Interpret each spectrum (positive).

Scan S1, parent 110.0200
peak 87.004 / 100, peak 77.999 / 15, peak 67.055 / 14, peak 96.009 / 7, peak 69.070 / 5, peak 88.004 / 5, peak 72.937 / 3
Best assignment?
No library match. No confident formula. Elutes at 431 s.

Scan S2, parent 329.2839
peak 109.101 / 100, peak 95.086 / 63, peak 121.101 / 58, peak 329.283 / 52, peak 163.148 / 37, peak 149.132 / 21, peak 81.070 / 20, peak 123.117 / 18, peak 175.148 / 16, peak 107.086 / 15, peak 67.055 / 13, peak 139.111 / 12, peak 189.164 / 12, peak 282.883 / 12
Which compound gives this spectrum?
Tentative composition C23H37O+. Elutes at 429 s.
Annotated peaks: 67.055 = C5H7+ | 81.070 = C6H9+ | 95.086 = C7H11+ | 107.086 = C8H11+ | 109.101 = C8H13+ | 121.101 = C9H13+ | 123.117 = C9H15+ | 139.111 = C9H15O+ | 149.132 = C11H17+ | 163.148 = C12H19+ | 175.148 = C13H19+ | 189.164 = C14H21+ | 329.283 = C23H37O+ precursor
Structure candidates for C23H36O [M+H]+, most likely first: CC(=O)C1(C)CCC2C3CC=C4CC(C)CCC4(C)C3CCC21C: 13% | something else: 87%

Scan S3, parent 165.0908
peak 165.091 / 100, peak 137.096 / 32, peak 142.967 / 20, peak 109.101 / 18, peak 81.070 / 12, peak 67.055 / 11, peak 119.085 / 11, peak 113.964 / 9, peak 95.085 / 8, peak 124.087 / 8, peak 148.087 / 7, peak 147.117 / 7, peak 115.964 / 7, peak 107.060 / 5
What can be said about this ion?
[M+H]+ of C10H12O2; best candidate, uncertain: Duroquinone, CC1=C(C)C(=O)C(C)=C(C)C1=O. Elutes at 429 s.
Annotated peaks: 67.055 = C5H7+ | 81.070 = C6H9+ | 95.085 = C7H11+ | 109.101 = C8H13+ | 119.085 = C9H11+ | 137.096 = C9H13O+ | 165.091 = C10H13O2+ precursor
Structure candidates for C10H12O2 [M+H]+, most likely first: Duroquinone, CC1=C(C)C(=O)C(C)=C(C)C1=O: 58% | CC1=C2CCC(C)C=C2OC1=O: 4% | something else: 38%

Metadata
Species: Mus musculus
MS platform: Q Exactive
Extract: methanol-water (1:1)
Method: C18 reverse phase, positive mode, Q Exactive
Latitude and longitude as deposited: 42.06 N, 87.67 W
Sleep: sleep deprivation
Time: pre sleep deprivation
Material: stool
Treatment: MV
Strain: C57BL/6N
Data set: ONR Primary - Stool
